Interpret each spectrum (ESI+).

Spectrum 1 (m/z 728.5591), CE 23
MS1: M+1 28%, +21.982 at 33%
MAIN PEAKS [> 20 %]: 339.2892 [C21H39O3+], 390.2767 [C20H41NO4P+] | OTHER PEAKS [≤ 20 %]: 325.2737, 351.2891 [C22H39O3+], 365.3052 [C23H41O3+], 587.5411 [C39H71O3+]
Annotation: Tentatively the lipid PE O-36:3 (C41H78NO7P, [M+H]+). Confidence 0.54. RT = 474 s

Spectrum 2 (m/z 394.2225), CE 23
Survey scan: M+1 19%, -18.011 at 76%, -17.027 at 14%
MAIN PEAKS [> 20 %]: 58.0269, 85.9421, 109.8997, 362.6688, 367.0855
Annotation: Tentative composition C21H32NO6+. A better scan would help confirm this. RT = 483 s

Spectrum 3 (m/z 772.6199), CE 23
MAIN PEAKS [> 20 %]: 184.0732 [C5H15NO4P+] | OTHER PEAKS [≤ 20 %]: 631.5602
Annotation: Likely the lipid PC O-36:2 (C44H86NO7P, [M+H]+). Confidence 0.90. The spectrum may be mixed. RT = 478 s

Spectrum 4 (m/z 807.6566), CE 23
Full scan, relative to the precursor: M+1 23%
MAIN PEAKS [> 20 %]: 184.0732 [C5H15NO4P+], 185.0769, 748.5621, 807.6482 | OTHER PEAKS [≤ 20 %]: 186.0777, 624.5676
Annotation: The ion is C44H92N2O8P+. A better scan would help confirm this. Confidence 0.98. RT = 476 s

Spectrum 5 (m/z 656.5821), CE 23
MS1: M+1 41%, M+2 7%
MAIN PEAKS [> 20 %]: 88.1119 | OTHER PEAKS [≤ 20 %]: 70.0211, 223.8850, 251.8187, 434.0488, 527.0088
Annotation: Tentative composition C39H78NO6+. A better scan would help confirm this. Confidence 0.72. RT = 472 s

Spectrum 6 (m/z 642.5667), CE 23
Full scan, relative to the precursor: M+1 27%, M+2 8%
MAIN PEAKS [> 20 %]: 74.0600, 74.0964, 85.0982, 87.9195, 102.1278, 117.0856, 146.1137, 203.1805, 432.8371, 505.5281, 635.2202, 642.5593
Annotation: Ranked ion formulas (unconfirmed): C38H76NO6+ (36% of fragment height). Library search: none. RT = 472 s

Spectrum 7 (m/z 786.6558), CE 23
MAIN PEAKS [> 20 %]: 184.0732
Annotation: Likely the lipid SM 40:2;O2 (C45H89N2O6P, [M+H]+). The selected precursor is its M+1 isotope peak. Confidence 0.90. The spectrum may be mixed. RT = 473 s

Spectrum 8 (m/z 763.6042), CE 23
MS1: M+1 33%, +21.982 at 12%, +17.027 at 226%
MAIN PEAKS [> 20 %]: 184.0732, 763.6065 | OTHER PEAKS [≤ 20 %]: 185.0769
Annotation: Likely the lipid PC 34:0 (C42H84NO8P, [M+H]+). The selected precursor is its M+1 isotope peak. Confidence 0.87. RT = 478 s

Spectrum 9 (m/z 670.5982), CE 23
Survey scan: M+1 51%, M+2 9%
MAIN PEAKS [> 20 %]: 102.1276 [C6H16N+] | OTHER PEAKS [≤ 20 %]: 92.8983, 103.9687, 130.0576, 388.0826, 599.7017
Annotation: Tentative composition C40H80NO6+. A better scan would help confirm this. Confidence 0.74. RT = 481 s

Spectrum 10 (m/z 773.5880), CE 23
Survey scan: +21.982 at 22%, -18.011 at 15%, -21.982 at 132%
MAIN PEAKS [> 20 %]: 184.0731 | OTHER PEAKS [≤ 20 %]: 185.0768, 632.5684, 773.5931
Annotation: The ion is C43H83NO8P+. The selected precursor is its M+1 isotope peak. Confidence 0.98. RT = 480 s

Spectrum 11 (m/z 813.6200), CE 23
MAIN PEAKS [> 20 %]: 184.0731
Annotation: Likely the lipid PC 38:3 (C46H86NO8P, [M+H]+). The selected precursor is its M+1 isotope peak. Confidence 0.86. RT = 484 s

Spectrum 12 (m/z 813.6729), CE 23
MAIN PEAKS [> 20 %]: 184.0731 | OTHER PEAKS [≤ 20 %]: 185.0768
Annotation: Likely the lipid SM 42:3;O2 (C47H91N2O6P, [M+H]+). The selected precursor is its M+2 isotope peak. Confidence 0.76. The spectrum may be mixed. RT = 481 s

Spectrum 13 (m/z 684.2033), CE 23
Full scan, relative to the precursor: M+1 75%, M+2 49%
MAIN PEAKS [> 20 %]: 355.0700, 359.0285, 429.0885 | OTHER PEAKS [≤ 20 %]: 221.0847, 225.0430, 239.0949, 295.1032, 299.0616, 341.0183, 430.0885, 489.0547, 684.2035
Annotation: Likely siloxane background ion. Confidence 0.95. RT = 485 s

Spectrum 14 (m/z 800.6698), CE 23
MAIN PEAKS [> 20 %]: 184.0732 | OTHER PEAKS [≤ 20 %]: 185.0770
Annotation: Likely the lipid SM 41:2;O2 (C46H91N2O6P, [M+H]+). The selected precursor is its M+1 isotope peak. Confidence 0.85. The spectrum may be mixed. RT = 483 s

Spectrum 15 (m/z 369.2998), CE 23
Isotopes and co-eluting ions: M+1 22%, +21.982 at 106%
MAIN PEAKS [> 20 %]: 127.1117 [C8H15O+], 369.2999 [C22H41O4+ (precursor)] | OTHER PEAKS [≤ 20 %]: 57.0699 [C4H9+], 67.0542, 71.0854 [C5H11+], 81.0699 [C6H9+], 99.0804 [C6H11O+], 109.1011 [C8H13+], 155.1438, 225.1848 [C14H25O2+]
Annotation: Tentative composition C22H41O4+. RT = 474 s

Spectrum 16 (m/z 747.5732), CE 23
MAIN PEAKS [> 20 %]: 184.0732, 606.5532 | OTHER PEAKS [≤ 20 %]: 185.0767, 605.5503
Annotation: The ion is C41H81NO8P+. Class: Glycerophospholipids. The selected precursor is its M+1 isotope peak. Confidence 0.95. The spectrum may be mixed. RT = 476 s

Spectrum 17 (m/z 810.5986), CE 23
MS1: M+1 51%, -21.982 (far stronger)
MAIN PEAKS [> 20 %]: 184.0733, 627.5316 [C39H72NaO4+], 751.5222, 810.5982 [C44H86NNaO8P+ (precursor)] | OTHER PEAKS [≤ 20 %]: 86.0964 [C5H12N+], 146.9817 [C2H5NaO4P+], 605.5497 [C39H73O4+], 669.5811, 752.5242
Annotation: The ion is C44H86NNaO8P+. Class: Glycerophospholipids. This ion alone may not settle the call. Confidence 0.98. RT = 485 s

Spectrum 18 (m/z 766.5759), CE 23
MAIN PEAKS [> 20 %]: 184.0732 [C5H15NO4P+] | OTHER PEAKS [≤ 20 %]: 185.0769, 377.3051 [C24H41O3+]
Annotation: The ion is C44H81NO7P+. A better scan would help confirm this. Confidence 0.93. The spectrum may be mixed. RT = 478 s

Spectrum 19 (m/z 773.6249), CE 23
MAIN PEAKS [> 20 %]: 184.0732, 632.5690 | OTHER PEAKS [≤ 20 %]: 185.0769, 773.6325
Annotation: [M+H]+ of PC O-36:2, C44H86NO7P. The selected precursor is its M+1 isotope peak. Confidence 0.92. The spectrum may be mixed. RT = 481 s

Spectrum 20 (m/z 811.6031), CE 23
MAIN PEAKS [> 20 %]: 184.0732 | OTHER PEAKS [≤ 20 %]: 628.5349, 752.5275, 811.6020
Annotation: [M+H]+ of PC 38:4, C46H84NO8P. The selected precursor is its M+1 isotope peak. Confidence 0.90. The spectrum may be mixed. RT = 479 s

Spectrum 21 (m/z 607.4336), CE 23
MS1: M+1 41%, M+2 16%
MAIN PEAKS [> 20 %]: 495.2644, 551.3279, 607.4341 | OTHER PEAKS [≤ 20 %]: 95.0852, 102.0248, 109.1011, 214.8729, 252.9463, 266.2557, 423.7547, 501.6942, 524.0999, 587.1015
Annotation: Tentative composition C34H64KO6+. This ion alone may not settle the call. RT = 475 s

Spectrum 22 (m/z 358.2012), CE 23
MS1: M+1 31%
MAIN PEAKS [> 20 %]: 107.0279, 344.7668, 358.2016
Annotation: The ion is C21H28NO4+. A better scan would help confirm this. RT = 483 s

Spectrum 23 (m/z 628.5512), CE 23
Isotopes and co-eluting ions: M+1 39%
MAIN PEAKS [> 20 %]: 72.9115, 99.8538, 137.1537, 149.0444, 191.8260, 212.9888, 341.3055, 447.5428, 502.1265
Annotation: Tentative composition C37H74NO6+. A better scan would help confirm this. Much of the strong signal is not assigned to this ion. RT = 473 s

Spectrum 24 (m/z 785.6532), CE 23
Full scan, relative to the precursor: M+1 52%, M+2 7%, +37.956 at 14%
MAIN PEAKS [> 20 %]: 184.0731 [C5H15NO4P+]
Annotation: Likely formula C45H89N2O6P ([M+H]+, ion C45H90N2O6P+). Confidence 0.86. RT = 471 s

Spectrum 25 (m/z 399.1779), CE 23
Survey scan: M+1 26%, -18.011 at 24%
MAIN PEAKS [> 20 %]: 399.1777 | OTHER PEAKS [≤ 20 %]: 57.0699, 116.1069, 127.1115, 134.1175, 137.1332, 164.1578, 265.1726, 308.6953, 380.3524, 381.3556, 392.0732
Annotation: Tentative composition C21H28NaO6+. This ion alone may not settle the call. RT = 482 s

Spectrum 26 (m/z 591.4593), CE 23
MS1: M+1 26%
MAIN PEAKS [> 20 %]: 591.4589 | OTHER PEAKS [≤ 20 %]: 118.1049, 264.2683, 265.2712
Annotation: Tentative composition C34H64NaO6+. This ion alone may not settle the call. RT = 482 s

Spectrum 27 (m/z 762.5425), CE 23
MAIN PEAKS [> 20 %]: 184.0731 [C5H15NO4P+] | OTHER PEAKS [≤ 20 %]: 719.4978
Annotation: Tentative composition C44H77NO7P+. This ion alone may not settle the call. Confidence 0.70. The spectrum may be mixed. RT = 480 s

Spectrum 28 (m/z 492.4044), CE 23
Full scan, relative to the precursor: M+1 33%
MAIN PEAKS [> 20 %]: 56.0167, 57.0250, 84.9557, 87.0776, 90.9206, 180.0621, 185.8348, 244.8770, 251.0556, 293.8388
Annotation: Tentative composition C30H54NO4+. A better scan would help confirm this. Much of the strong signal is not assigned to this ion. RT = 470 s

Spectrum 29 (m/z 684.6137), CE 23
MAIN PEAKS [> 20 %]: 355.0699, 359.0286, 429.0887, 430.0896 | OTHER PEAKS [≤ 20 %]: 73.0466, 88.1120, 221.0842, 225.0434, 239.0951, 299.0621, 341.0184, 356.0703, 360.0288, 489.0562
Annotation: Likely siloxane background ion. Confidence 0.95. The spectrum may be mixed. RT = 469 s

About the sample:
Sample origin: Homo sapiens
Mass spectrometer: Thermo Orbitrap Exploris 240
Study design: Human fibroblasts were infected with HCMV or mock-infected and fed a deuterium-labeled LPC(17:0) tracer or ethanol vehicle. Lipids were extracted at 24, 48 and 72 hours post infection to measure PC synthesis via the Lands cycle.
Run details: time: 72 hours post infection; treatment: mock infection; material: cultured fibroblast cells; strain: HFF-hTERT fibroblasts; sample source: Primary human fibroblast cells (HFF)
Dataset: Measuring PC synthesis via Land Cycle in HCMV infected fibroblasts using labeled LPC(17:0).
